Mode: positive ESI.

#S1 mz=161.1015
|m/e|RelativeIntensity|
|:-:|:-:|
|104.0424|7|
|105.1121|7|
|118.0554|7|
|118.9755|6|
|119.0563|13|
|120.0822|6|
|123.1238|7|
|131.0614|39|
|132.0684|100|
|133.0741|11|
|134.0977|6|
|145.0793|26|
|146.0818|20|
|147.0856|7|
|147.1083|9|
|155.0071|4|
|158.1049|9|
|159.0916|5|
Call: Mass differences fit C3H6 to 119.0563. Small ions: 105.1121 C3H13N4+. Retention 9.0 min.

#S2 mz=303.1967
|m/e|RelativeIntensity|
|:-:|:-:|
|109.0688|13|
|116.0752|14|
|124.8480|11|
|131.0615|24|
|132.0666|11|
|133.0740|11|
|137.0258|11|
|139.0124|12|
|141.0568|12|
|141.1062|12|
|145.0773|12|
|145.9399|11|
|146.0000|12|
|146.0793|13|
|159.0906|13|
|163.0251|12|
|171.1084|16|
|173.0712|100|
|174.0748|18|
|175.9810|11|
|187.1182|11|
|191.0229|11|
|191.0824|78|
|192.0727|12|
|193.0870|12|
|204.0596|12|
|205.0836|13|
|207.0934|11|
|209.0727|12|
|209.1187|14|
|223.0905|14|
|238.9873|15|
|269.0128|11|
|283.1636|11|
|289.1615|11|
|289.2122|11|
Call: Unassigned. Retention 5.2 min.

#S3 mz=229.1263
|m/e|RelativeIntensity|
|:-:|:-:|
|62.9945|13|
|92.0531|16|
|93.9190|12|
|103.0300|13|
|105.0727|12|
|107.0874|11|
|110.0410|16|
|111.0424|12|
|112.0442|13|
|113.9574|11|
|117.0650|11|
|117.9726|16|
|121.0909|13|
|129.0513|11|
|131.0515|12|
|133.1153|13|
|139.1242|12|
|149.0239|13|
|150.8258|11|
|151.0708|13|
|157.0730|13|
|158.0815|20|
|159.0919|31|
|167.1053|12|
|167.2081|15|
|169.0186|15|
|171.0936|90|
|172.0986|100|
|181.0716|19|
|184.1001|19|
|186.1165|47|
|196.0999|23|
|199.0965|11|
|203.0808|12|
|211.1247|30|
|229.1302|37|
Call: Small ions: 107.0874 C8H11+. Retention 5.1 min.

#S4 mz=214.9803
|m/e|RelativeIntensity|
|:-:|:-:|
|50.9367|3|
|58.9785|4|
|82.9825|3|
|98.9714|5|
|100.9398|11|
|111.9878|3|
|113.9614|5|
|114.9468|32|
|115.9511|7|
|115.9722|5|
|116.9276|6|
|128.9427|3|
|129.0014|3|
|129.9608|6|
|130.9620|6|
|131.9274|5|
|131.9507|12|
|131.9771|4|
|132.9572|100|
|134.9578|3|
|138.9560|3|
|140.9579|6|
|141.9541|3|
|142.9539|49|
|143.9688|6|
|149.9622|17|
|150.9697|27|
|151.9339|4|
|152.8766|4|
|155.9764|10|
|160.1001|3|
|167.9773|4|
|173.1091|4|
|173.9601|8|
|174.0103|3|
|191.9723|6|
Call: Reads as inorganic or metal-containing ion. Retention 10.9 min.

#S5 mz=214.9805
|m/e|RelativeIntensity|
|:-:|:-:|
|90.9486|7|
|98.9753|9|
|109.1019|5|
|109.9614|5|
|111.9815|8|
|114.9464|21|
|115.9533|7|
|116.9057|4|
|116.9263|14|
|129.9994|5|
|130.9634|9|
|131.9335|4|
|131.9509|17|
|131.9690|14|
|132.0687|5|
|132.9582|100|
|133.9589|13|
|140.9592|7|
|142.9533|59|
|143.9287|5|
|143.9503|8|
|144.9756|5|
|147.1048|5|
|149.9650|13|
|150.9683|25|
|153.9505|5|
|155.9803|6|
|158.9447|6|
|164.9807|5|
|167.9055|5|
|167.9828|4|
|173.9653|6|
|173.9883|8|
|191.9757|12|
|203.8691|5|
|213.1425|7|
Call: Reads as inorganic or metal-containing ion. Retention 10.9 min.

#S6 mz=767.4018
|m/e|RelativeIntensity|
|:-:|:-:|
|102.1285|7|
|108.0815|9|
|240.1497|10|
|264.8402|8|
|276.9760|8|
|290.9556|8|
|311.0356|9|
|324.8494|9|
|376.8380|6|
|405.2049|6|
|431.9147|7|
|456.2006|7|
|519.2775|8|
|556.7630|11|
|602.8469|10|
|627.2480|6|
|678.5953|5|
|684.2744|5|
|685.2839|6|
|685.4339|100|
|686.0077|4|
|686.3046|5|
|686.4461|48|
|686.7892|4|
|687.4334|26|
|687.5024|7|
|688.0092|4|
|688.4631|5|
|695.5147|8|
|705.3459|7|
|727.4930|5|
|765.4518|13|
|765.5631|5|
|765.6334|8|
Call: Mass differences fit HPO3 to 687.4334. Small ions: 108.0815 C7H10N+, 102.1285 C6H16N+. Retention 10.4 min.

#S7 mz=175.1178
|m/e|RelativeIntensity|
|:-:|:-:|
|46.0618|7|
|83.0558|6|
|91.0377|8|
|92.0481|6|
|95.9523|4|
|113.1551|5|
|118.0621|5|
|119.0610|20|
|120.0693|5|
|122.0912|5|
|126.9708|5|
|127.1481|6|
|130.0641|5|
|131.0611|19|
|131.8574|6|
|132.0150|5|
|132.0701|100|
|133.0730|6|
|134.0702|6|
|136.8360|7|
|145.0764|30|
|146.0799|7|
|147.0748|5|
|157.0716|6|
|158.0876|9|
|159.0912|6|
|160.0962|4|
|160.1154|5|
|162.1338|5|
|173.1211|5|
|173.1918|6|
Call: Not annotated. Retention 10.5 min.

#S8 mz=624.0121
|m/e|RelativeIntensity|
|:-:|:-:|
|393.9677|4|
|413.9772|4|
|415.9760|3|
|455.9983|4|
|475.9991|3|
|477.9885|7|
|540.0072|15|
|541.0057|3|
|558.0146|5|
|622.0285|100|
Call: Reads as inorganic or metal-containing ion. A better scan would help confirm this. Retention 6.1 min.

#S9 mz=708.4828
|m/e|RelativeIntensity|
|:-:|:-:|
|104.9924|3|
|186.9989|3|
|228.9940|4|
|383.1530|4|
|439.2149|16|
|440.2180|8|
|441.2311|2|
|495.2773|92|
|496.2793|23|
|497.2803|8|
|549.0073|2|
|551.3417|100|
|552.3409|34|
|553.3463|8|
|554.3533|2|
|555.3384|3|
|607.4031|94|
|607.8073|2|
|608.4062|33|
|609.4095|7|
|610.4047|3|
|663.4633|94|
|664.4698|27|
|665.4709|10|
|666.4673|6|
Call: Mass differences fit CH3NO to 663.4633. Candidate ion formulas, none certain: C43H66NO7+, score 0.12. Retention 10.6 min.

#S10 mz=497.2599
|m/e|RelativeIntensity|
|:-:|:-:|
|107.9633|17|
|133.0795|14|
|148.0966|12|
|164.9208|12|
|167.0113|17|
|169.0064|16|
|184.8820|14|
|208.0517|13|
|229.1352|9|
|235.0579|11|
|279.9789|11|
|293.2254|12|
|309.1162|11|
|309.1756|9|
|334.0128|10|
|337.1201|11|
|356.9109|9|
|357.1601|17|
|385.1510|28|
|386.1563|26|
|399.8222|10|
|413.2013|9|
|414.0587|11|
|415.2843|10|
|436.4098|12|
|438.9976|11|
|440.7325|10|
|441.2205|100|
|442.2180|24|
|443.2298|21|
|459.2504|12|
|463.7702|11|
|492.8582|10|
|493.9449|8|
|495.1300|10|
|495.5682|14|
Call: Mass differences fit 3 H2O to 443.2298. Small ions: 148.0966 C6H14NO3+. Retention 9.9 min.

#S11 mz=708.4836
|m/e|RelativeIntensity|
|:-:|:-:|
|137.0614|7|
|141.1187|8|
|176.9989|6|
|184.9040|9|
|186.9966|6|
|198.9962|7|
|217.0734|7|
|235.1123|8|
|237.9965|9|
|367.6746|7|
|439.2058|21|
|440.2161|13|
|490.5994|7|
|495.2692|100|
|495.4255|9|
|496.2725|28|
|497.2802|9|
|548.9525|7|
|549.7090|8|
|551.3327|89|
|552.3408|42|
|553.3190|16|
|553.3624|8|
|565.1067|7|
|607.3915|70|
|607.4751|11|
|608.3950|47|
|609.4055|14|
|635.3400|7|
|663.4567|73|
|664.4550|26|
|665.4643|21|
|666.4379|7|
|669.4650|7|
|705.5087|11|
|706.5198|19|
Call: Candidate ion formulas, none certain: C43H66NO7+, score 0.09. Retention 9.6 min.

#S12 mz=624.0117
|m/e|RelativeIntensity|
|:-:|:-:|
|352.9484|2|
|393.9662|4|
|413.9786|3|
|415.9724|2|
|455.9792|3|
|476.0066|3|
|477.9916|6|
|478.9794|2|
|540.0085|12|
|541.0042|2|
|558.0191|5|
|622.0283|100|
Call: Reads as inorganic or metal-containing ion. A better scan would help confirm this. Retention 5.7 min.

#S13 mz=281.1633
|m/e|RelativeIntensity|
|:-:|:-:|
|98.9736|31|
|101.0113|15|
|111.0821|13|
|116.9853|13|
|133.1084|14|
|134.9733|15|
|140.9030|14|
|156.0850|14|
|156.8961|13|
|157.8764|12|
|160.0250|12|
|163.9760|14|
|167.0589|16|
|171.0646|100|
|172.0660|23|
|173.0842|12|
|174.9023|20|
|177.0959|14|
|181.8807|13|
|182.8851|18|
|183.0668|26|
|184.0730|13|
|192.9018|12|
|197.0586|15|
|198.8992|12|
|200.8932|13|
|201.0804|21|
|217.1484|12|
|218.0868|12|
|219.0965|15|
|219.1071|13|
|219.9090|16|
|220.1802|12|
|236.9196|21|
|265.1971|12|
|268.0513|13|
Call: Mass differences fit CH2O2 + H2O to 217.1484. Small ions: 111.0821 C7H11O+. Retention 5.4 min.

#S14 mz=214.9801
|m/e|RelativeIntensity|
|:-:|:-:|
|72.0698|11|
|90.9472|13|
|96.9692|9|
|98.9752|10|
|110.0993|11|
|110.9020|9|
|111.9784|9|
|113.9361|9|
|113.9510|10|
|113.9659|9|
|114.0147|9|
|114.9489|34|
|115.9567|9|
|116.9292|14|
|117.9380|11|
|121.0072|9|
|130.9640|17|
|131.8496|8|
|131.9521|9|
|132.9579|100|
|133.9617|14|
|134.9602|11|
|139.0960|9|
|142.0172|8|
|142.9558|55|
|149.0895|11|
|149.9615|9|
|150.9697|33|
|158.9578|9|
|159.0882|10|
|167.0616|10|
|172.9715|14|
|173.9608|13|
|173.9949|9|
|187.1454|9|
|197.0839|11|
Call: Reads as inorganic or metal-containing ion. A better scan would help confirm this. Retention 5.3 min.

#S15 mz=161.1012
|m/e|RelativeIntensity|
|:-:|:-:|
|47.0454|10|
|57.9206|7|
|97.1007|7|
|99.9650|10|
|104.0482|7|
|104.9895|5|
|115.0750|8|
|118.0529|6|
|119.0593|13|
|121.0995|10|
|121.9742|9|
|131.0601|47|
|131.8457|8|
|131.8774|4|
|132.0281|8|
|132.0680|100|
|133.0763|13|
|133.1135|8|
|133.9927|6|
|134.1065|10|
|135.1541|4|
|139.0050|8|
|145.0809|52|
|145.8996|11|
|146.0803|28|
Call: Not annotated. Retention 9.0 min.

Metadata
Instrument: impact
This injection: extract: aerosol headspace collection; method: injection 10 uL; material: sea spray aerosol
Title: CAICE CARB C18 Aerosol Headspace Samples Maxis Impact LCMS Runs
